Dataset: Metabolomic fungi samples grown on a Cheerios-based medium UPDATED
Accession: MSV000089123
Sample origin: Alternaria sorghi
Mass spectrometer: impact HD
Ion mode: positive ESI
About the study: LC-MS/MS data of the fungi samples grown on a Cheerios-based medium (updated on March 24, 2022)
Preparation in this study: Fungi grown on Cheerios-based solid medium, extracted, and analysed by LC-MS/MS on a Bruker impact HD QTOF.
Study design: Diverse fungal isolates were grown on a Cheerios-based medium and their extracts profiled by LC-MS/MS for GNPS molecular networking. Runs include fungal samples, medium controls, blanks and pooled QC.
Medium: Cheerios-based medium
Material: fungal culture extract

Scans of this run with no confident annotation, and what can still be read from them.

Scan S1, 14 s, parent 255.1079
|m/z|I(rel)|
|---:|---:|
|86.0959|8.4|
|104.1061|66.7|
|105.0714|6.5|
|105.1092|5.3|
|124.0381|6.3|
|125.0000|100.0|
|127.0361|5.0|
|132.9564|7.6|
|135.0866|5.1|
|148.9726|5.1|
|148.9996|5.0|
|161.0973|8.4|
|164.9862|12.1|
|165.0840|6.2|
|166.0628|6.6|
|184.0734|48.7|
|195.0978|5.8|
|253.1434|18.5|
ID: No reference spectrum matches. No confident formula. Low-mass fragments fit 104.1061 C5H14NO+, 86.0959 C5H12N+. Often a marker: 104.1061 (choline); isomers are possible.

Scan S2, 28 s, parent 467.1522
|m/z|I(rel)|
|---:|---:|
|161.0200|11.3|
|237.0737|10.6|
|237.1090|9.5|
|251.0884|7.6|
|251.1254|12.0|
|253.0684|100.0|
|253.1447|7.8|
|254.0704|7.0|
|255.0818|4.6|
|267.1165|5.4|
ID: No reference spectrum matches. No confident formula.

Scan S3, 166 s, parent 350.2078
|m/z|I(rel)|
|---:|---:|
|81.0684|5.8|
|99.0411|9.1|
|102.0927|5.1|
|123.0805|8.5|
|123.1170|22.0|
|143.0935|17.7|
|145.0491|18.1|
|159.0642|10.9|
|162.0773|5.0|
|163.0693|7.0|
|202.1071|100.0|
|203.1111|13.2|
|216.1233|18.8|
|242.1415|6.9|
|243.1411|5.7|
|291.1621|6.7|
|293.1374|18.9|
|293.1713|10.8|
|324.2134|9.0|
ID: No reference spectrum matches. Tentative formulas, best first: C18H28N3O4+ (score 0.40, explains 68%). Low-mass fragments fit 123.1170 C9H15+.

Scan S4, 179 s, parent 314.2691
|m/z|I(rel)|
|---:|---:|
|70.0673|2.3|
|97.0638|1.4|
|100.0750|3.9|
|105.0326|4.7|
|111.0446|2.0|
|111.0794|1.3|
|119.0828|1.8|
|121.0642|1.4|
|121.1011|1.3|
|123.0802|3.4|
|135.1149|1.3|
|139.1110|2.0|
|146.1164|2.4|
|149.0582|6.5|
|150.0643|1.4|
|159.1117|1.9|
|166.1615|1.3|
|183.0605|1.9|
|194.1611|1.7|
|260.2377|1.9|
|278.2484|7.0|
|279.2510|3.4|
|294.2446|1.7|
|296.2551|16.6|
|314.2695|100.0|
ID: Composition C18H36NO3+; not identified further.

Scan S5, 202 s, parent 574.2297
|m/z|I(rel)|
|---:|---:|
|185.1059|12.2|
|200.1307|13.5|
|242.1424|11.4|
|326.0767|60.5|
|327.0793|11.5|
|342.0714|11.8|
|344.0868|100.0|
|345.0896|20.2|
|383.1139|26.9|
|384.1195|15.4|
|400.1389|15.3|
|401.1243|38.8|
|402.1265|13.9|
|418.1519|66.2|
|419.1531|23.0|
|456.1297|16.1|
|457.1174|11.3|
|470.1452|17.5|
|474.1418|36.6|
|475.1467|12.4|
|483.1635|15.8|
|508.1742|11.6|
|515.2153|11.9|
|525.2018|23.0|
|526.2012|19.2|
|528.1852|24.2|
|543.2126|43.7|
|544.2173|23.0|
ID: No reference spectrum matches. No confident formula. Neutral losses: CH2O to 544.2173, C2H6O to 528.1852, C3H9NO2 to 483.1635.

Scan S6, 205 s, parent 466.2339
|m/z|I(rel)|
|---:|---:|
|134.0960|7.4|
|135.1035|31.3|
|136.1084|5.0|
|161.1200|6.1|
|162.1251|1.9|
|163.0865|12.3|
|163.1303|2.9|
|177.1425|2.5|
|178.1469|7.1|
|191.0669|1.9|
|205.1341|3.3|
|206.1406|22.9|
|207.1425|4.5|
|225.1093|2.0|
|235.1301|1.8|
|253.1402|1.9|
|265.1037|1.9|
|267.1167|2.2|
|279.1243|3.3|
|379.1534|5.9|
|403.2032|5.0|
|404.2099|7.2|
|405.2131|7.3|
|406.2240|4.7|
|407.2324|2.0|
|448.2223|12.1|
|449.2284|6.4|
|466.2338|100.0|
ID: Ion formula probably C26H32N3O5+. Confidence 0.76.

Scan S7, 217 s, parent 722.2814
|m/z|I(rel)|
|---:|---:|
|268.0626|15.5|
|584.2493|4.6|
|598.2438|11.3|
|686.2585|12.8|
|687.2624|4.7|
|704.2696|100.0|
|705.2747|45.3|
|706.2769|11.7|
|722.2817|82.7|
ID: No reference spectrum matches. Tentative formulas, best first: C31H49NO16P+ (score 0.80, explains 98%); C42H44NO8S+ (score 0.11, explains 98%). If right, neutral C31H48NO16P, [M+H]+. Neutral losses: H2O to 704.2696, 2 H2O to 686.2585.

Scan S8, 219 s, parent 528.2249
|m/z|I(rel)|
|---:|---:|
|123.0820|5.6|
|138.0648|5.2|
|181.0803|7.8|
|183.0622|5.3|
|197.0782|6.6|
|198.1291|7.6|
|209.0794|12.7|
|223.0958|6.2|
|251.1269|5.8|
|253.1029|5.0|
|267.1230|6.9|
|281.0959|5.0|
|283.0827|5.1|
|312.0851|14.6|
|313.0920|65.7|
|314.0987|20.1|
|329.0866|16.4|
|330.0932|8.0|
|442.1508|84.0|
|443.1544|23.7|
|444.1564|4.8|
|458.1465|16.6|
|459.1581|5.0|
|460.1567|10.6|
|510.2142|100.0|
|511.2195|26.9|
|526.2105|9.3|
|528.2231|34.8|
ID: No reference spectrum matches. No confident formula. Neutral losses: H2O to 510.2142.

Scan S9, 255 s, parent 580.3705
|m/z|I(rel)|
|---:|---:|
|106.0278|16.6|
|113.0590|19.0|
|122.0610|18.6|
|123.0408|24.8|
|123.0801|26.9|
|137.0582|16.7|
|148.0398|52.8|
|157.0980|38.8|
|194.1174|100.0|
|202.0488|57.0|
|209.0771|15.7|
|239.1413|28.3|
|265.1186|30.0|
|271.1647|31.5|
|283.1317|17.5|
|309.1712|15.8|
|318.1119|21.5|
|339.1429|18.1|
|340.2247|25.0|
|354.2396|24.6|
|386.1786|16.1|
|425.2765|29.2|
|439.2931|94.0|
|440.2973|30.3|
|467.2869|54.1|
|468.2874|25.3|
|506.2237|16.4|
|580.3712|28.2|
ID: Likely destruxin B2, CC(C)CC1OC(=O)CCNC(=O)C(C)N(C)C(=O)C(C(C)C)N(C)C(=O)C(C(C)C)NC(=O)C2CCCN2C1=O or a close isomer (C29H49N5O7, [M+H]+). Class: Peptidomimetics. Confidence 0.84.
Candidates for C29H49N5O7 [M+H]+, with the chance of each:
0.31 destruxin B2, CC(C)CC1OC(=O)CCNC(=O)C(C)N(C)C(=O)C(C(C)C)N(C)C(=O)C(C(C)C)NC(=O)C2CCCN2C1=O
0.69 not listed

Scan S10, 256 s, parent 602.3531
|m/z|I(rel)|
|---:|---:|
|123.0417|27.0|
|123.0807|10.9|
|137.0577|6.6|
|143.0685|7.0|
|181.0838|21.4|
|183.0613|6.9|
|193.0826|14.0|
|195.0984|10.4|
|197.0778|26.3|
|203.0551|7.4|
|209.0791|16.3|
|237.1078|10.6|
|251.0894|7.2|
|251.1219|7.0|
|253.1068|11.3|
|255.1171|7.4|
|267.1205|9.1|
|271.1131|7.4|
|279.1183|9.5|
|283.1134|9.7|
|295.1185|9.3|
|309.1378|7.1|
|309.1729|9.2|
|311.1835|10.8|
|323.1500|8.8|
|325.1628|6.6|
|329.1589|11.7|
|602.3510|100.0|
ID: Likely destruxin B2, CC(C)CC1OC(=O)CCNC(=O)C(C)N(C)C(=O)C(C(C)C)N(C)C(=O)C(C(C)C)NC(=O)C2CCCN2C1=O or a close isomer (C29H49N5O7, [M+Na]+). Another ion of the same compound would help confirm this. Confidence 0.77.

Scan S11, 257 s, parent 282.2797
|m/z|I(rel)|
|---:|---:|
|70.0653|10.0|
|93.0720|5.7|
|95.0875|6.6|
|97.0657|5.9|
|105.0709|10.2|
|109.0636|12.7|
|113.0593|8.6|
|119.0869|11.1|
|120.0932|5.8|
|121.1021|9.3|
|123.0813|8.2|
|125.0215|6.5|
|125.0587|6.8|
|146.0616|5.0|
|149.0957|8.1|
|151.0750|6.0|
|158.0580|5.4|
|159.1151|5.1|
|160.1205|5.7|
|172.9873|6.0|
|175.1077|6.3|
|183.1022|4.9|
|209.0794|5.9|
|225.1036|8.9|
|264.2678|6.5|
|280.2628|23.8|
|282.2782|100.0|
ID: Ion C18H36NO+, likely [M+H]+ of C18H35NO; structure open.

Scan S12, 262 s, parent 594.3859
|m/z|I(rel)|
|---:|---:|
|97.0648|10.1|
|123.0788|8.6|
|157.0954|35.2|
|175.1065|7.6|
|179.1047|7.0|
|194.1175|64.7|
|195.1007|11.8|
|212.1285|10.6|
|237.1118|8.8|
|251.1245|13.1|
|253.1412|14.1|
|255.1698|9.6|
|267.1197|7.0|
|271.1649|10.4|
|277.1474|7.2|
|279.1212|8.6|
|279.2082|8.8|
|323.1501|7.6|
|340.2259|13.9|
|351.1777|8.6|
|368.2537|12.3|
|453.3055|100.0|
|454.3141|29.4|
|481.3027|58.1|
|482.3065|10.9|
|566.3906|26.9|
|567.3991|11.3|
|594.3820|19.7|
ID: Tentatively Destruxin B, CCC(C)C1N=C(O)C2CCCN2C(=O)C(CC(C)C)OC(=O)CCN=C(O)C(C)N(C)C(=O)C(C(C)C)N(C)C1=O or a related isomer (C30H51N5O7, [M+H]+). Confidence 0.60.
Candidates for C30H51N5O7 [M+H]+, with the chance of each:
0.26 Destruxin B, CCC(C)C1N=C(O)C2CCCN2C(=O)C(CC(C)C)OC(=O)CCN=C(O)C(C)N(C)C(=O)C(C(C)C)N(C)C1=O
0.10 Bursaphelocide-B, CCC(C)C1N=C(O)C2CCCN2C(=O)C(C(C)CC)OC(=O)CCN=C(O)C(C)N(C)C(=O)C(C(C)C)N(C)C1=O
0.03 CC(C)CC1OC(=O)CCNC(=O)C(C)N(C)C(=O)C(C(C)C)N(C)C(=O)C(C)(C(C)C)NC(=O)C2CCCN2C1=O
0.61 not listed

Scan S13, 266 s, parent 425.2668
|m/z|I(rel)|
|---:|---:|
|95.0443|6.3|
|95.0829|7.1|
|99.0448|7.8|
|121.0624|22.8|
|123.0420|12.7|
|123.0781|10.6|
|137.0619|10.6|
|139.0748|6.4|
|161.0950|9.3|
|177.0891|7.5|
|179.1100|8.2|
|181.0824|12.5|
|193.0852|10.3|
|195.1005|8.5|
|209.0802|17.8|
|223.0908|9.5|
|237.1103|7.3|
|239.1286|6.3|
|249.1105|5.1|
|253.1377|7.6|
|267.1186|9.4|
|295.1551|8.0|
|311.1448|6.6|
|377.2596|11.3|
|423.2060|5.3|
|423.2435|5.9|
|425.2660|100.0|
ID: Ion formula probably C27H37O4+. A better scan would help confirm this.

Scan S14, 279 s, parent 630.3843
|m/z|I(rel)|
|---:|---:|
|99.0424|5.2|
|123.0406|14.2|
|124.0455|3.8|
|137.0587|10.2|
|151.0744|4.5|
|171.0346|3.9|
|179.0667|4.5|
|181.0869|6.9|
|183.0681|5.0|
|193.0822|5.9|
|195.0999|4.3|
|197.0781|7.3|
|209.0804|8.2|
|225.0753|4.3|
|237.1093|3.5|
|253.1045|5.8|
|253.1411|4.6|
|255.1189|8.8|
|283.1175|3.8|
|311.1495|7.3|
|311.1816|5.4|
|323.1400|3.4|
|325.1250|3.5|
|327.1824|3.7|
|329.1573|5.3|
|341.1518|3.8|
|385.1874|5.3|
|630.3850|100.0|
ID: Ion C31H53N5NaO7+, likely [M+Na]+ of C31H53N5O7; structure open. Another ion of the same compound would help confirm this. Confidence 0.89.

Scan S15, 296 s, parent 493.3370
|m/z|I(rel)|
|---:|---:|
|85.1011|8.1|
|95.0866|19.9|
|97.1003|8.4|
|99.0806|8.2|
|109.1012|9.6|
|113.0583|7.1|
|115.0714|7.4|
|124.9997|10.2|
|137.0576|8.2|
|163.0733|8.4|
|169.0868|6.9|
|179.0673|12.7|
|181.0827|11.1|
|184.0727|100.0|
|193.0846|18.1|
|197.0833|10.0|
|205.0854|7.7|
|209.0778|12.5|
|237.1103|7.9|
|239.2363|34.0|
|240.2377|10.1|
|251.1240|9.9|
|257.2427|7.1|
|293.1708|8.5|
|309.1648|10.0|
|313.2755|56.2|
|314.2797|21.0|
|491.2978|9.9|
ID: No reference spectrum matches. No confident formula. Low-mass fragments fit 109.1012 C8H13+, 97.1003 C7H13+, 85.1011 C6H13+.

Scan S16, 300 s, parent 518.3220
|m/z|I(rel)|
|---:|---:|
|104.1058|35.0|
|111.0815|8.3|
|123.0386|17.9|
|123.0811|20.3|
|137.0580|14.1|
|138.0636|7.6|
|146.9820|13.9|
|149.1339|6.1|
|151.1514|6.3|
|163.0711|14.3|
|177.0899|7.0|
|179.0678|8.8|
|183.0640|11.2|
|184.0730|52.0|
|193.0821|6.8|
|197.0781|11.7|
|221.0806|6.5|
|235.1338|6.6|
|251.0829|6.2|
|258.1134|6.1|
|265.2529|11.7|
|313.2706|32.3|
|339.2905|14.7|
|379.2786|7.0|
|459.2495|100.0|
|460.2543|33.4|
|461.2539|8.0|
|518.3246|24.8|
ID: Probably LPC 16:0, C24H50NO7P, as [M+Na]+. Confidence 0.83.

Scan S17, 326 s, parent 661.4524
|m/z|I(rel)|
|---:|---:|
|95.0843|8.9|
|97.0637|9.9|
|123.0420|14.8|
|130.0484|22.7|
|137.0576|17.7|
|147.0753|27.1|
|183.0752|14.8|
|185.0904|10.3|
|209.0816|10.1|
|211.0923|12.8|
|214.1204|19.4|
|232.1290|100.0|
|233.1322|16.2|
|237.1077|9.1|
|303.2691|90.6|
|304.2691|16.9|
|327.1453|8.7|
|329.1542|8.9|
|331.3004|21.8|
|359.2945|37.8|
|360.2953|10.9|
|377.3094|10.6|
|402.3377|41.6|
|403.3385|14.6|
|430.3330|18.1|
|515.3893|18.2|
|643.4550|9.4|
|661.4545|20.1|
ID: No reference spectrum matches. Tentative formulas, best first: C36H61N4O7+ (score 0.13, explains 100%). Low-mass fragments fit 147.0753 C5H11N2O3+.

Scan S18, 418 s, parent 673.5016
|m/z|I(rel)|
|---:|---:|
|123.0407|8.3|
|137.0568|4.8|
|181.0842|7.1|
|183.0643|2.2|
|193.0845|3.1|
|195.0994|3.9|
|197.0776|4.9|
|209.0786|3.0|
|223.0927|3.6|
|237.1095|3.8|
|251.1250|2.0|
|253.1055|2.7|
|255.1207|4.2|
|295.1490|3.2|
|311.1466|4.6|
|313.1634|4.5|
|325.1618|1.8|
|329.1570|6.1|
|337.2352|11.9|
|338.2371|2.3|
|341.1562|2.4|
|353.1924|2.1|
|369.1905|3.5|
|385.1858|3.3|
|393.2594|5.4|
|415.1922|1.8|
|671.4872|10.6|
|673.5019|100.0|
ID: Ion formula probably C39H70NaO7+.
